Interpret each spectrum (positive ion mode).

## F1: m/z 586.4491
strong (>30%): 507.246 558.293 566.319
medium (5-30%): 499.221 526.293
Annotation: Ion formula probably C29H64NO10+. This scan alone may not settle the call. Some main peaks are unassigned, so the spectrum may be mixed. Eluted at 77 s.

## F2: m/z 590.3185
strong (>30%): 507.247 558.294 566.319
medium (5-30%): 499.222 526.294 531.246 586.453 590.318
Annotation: Ion formula probably C30H50NNaO7P+. Another ion of the same compound would help confirm this. Eluted at 78 s.

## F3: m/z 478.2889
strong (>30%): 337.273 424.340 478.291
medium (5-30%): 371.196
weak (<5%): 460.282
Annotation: The ion is C23H45NO7P+. Some main peaks are unassigned, so the spectrum may be mixed. Eluted at 79 s.

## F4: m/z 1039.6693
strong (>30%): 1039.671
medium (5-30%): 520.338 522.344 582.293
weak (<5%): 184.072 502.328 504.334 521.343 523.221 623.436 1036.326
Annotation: Ion formula probably C52H101N2O14P2+. Another ion of the same compound would help confirm this. Eluted at 80 s.

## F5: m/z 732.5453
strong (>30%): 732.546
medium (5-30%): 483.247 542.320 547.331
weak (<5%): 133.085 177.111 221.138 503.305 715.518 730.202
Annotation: Ion formula probably C36H78NO13+. Eluted at 85 s.

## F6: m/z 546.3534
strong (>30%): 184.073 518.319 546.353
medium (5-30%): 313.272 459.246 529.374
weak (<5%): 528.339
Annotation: Likely the lipid LPC 20:3 (C28H52NO7P, [M+H]+). Eluted at 90 s.
Annotated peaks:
184.073: C5H15NO4P+
313.272: C19H37O3+
459.246: C23H40O7P+ loss of C5H13N
518.319: C26H49NO7P+ loss of C2H4
528.339: C28H51NO6P+ loss of H2O
546.353: C28H53NO7P+ precursor

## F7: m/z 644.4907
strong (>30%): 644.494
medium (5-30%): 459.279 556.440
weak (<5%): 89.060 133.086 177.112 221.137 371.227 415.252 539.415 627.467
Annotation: Likely formula C32H66O11 ([M+NH4]+, ion C32H70NO11+). Eluted at 96 s.
Chance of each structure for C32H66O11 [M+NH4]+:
CCCCCCCCCCCCOCCOCCOCCOCCOCCOCCOCCOCCOCCOCCO 0.45
not listed 0.55
Annotated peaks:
89.060: C4H9O2+
133.086: C6H13O3+
177.112: C8H17O4+
221.137: C10H21O5+
371.227: C16H35O9+
415.252: C18H39O10+
459.279: C20H43O11+
539.415: C28H59O9+
627.467: C32H67O11+ loss of NH3
644.494: C32H70NO11+ precursor

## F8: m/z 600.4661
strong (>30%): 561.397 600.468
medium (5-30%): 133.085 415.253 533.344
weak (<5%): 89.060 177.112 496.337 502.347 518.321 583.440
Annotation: The ion is C30H66NO10+. Eluted at 98 s.

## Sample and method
Organism: Homo sapiens
Material: plasma
Dataset: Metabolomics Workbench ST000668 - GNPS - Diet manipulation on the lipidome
